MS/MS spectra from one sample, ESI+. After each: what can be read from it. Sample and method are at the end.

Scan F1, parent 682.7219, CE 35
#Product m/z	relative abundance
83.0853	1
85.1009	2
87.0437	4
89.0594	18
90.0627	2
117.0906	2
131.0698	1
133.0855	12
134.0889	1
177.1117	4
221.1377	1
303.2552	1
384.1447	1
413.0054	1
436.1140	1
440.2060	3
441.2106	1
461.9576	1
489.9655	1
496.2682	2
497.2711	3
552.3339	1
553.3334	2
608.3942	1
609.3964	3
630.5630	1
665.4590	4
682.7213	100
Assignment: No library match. No confident formula. Low-mass fragments fit 133.0855 C6H13O3+, 131.0698 C6H11O3+, 117.0906 C6H13O2+, 89.0594 C4H9O2+, 87.0437 C4H7O2+, 85.1009 C6H13+. The spectrum may be mixed. RT = 878 s

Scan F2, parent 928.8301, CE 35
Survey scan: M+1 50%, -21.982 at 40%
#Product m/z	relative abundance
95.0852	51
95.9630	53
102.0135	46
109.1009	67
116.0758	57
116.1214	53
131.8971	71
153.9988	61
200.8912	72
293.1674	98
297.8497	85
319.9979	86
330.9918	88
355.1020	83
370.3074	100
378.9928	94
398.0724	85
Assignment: Ion formula probably C59H110NO6+. RT = 878 s

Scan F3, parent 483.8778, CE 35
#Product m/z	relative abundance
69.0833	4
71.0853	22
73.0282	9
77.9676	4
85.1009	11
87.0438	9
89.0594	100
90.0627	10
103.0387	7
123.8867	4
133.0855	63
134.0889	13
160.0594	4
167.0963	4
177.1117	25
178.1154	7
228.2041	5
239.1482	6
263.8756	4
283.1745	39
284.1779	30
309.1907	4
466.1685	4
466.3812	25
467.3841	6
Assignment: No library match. No confident formula. Low-mass fragments fit 133.0855 C6H13O3+, 103.0387 C4H7O3+, 89.0594 C4H9O2+, 87.0438 C4H7O2+, 85.1009 C6H13+, 73.0282 C3H5O2+, 71.0853 C5H11+. The spectrum may be mixed. RT = 882 s

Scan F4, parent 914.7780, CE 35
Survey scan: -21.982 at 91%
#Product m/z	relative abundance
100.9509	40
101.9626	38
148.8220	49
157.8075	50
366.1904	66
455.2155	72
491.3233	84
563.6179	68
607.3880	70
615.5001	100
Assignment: Composition C57H104NO7+; not identified further. This scan alone may not settle the call. Some main peaks are unassigned, so the spectrum may be mixed. RT = 879 s

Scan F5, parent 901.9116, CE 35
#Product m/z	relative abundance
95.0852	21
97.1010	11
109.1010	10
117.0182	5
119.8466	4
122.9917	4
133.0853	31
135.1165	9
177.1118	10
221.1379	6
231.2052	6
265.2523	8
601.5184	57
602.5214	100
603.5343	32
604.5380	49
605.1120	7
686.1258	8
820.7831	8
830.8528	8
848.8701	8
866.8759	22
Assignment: Ion formula probably C60H118NO3+. The selected precursor is its M+1 isotope peak. The spectrum may be mixed. RT = 881 s

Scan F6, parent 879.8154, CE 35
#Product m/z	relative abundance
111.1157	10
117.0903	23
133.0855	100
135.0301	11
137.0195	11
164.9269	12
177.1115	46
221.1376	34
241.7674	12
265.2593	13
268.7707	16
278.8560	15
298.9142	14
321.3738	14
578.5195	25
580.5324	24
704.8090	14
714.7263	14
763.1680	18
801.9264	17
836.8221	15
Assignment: Ion formula probably C55H108NO6+. The selected precursor is its M+1 isotope peak. The spectrum may be mixed. RT = 881 s

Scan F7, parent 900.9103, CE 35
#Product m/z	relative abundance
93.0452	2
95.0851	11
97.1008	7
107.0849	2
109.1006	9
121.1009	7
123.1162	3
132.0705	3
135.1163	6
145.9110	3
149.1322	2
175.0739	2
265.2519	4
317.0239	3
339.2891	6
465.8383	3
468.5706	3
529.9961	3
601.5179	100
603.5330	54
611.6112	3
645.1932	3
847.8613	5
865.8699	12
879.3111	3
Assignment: Ion formula probably C60H118NO3+. This scan alone may not settle the call. Some main peaks are unassigned, so the spectrum may be mixed. The spectrum may be mixed. RT = 877 s

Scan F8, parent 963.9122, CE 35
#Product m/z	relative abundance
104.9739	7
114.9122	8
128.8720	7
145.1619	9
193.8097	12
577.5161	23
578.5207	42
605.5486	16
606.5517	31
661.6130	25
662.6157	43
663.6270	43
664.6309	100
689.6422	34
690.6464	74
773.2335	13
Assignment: Composition C61H120NO6+; not identified further. The selected precursor is its M+1 isotope peak. RT = 882 s

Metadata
Mass spectrometer: Obitrap ID-X Tribrid
Run type: pooled QC
Method: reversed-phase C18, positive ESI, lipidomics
Sample: material: Bone
Title: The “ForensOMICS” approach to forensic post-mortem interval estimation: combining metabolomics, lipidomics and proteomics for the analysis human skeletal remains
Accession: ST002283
